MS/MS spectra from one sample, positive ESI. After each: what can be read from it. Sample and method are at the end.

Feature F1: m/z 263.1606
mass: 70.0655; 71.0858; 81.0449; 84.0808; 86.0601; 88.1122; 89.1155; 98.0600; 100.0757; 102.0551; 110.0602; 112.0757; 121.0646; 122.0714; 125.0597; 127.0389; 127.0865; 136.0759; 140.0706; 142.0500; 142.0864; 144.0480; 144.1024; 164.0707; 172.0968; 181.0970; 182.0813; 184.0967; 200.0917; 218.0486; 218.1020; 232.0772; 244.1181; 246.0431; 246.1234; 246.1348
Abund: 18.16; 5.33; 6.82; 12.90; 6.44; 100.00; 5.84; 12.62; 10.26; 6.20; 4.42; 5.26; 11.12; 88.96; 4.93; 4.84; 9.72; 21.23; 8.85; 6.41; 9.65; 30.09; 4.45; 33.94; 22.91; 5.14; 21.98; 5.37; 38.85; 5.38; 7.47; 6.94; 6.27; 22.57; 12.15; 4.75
ion: C4H8N+; C5H11+; C4H5N2+; C5H10N+; C4H8NO+; C5H14N+; -; C5H8NO+; C5H10NO+; C4H8NO2+; C6H8NO+; C6H10NO+; C8H9O+; -; C7H9O2+; C6H7O3+; C6H11N2O+; C8H10NO+; C7H10NO2+; C6H8NO3+; C7H12NO2+; -; C7H14NO2+; C9H10NO2+; C8H14NO3+; C9H13N2O2+; C9H12NO3+; C9H14NO3+; C9H14NO4+; -; C9H16NO5+; -; -; -; -; C11H20NO5+
Assignment: Best ion formula, uncertain: C11H23N2O5+. Another ion of the same compound would help confirm this. Estimated probability 0.53. tR 0.5 min.

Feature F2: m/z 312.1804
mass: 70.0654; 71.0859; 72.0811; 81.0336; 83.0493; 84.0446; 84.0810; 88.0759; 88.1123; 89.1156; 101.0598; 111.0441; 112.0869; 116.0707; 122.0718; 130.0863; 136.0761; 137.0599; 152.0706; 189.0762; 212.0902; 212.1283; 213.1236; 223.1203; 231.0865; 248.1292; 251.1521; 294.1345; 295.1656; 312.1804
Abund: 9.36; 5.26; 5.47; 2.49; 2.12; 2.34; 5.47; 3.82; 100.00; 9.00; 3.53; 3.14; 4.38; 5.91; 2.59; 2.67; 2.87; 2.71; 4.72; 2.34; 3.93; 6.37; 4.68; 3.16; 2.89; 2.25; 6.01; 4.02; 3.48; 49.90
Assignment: Small ions: 116.0707 C5H10NO2+, 88.1123 C5H14N+, 84.0810 C5H10N+, 72.0811 C4H10N+, 71.0859 C5H11+, 70.0654 C4H8N+. Candidate ion formulas, none certain: C16H26NO5+, score 0.28. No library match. tR 0.5 min.

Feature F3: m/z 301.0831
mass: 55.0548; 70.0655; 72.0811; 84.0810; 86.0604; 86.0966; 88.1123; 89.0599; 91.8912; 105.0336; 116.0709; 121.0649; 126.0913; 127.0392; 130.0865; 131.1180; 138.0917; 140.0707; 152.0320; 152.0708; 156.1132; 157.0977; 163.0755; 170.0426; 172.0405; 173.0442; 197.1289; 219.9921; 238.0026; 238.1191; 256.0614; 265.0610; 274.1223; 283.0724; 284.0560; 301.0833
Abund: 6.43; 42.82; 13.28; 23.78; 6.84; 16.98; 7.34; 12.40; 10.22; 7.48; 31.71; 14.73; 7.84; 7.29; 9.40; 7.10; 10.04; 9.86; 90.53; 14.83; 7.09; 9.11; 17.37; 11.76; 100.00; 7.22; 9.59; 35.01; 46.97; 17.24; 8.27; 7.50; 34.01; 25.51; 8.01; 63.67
ion: C4H7+; C4H8N+; C4H10N+; C5H10N+; C4H8NO+; C5H12N+; C5H14N+; C4H9O2+; -; C7H5O+; C5H10NO2+; C8H9O+; C7H12NO+; C6H7O3+; C6H12NO2+; C6H15N2O+; C8H12NO+; C7H10NO2+; C5H7NNaO3+; C8H10NO2+; -; C7H13N2O2+; C10H11O2+; C5H9NNaO4+; C5H11NNaO2S+; -; C10H17N2O2+; -; -; -; C9H15NNaO4S+; -; -; C10H16N2NaO4S+; C10H15NNaO5S+; C10H18N2NaO5S+ (precursor)
Assignment: [M+Na]+ of C10H18N2O5S, probably gamma-Glutamylmethionine, CSCCC(NC(=O)CCC(N)C(=O)O)C(=O)O. Class: Carboxylic acids and derivatives. Another ion of the same compound would help confirm this. Estimated probability 0.74. tR 0.5 min.

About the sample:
Organism or sample type: Mus musculus
Instrument: Q Exactive
Study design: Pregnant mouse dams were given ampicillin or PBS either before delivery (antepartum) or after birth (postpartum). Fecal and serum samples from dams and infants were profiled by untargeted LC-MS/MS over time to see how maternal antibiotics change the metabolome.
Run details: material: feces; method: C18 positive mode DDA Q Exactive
Dataset: Maternal Infant Mouse Antibiotics
MassIVE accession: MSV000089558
